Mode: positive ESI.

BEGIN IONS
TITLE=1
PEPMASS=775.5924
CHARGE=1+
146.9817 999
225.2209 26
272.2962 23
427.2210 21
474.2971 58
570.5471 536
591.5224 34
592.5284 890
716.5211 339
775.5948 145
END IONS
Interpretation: Best ion formula, uncertain: C42H84N2O8P+. This scan alone may not settle the call. Confidence 0.73. Eluted at 19.6 min.
Fragment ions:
  775.5948 precursor
  716.5211 C39H75NO8P+ (C3H9N lost)
  592.5284 C37H70NO4+
  570.5471 C35H72NO4+
  474.2971 C24H45NO6P+

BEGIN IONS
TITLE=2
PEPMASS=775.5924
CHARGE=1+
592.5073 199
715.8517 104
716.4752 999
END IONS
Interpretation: Best ion formula, uncertain: C42H84N2O8P+. Much of the strong signal is not assigned to this ion. Eluted at 19.6 min.

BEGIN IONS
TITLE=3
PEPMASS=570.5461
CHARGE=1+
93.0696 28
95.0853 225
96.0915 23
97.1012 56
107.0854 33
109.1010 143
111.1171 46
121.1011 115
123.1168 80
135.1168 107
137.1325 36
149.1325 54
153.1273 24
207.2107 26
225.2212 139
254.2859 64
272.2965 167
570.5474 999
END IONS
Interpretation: Small ions: 153.1273 C10H17O+, 149.1325 C11H17+, 137.1325 C10H17+, 135.1168 C10H15+, 123.1168 C9H15+, 121.1011 C9H13+, 111.1171 C8H15+, 109.1010 C8H13+, 107.0854 C8H11+, 97.1012 C7H13+, 95.0853 C7H11+, 93.0696 C7H9+. Eluted at 19.8 min.

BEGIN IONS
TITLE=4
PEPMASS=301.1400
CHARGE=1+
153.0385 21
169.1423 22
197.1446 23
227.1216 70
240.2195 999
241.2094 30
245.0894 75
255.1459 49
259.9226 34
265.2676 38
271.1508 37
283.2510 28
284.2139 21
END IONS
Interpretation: Composition C16H22NaO4+; not identified further. This ion alone may not settle the call. Eluted at 19.9 min.

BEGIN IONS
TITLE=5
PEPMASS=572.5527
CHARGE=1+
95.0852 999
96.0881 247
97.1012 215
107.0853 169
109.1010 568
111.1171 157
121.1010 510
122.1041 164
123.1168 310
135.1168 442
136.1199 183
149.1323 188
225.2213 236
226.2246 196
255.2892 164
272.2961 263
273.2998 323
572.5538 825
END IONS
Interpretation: Small ions: 149.1323 C11H17+, 135.1168 C10H15+, 123.1168 C9H15+, 121.1010 C9H13+, 111.1171 C8H15+, 109.1010 C8H13+, 107.0853 C8H11+, 97.1012 C7H13+, 95.0852 C7H11+. Eluted at 19.9 min.

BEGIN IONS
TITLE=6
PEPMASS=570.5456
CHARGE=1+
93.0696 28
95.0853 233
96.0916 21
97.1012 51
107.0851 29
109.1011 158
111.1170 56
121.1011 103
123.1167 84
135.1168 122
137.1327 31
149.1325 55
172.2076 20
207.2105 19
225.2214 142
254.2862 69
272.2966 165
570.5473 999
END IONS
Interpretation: Small ions: 149.1325 C11H17+, 137.1327 C10H17+, 135.1168 C10H15+, 123.1167 C9H15+, 121.1011 C9H13+, 111.1170 C8H15+, 109.1011 C8H13+, 107.0851 C8H11+, 97.1012 C7H13+, 95.0853 C7H11+, 93.0696 C7H9+. Eluted at 19.9 min.

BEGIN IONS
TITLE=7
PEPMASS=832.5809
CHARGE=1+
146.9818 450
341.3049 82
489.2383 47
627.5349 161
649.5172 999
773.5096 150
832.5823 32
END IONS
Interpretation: Tentatively the lipid PC 38:4 (C46H84NO8P, [M+Na]+). Confidence 0.50. Eluted at 20.6 min.
Fragment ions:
  832.5823 precursor
  773.5096 C43H75NaO8P+ (C3H9N lost)
  489.2383 C25H39NaO6P+
  341.3049 C21H41O3+
  146.9818 C2H5NaO4P+

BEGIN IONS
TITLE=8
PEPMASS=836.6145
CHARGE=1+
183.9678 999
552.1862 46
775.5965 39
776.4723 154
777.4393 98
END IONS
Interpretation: Best ion formula, uncertain: C48H87NO8P+. This scan alone may not settle the call. Much of the strong signal is not assigned to this ion. Eluted at 20.7 min.

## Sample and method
Source: Homo sapiens
Instrument: LTQ Velos ETD
Method: lipidomics LC-MS/MS positive mode
Clinical group: undiagnosed disease patient or family member
Material: cerebrospinal fluid
Dataset: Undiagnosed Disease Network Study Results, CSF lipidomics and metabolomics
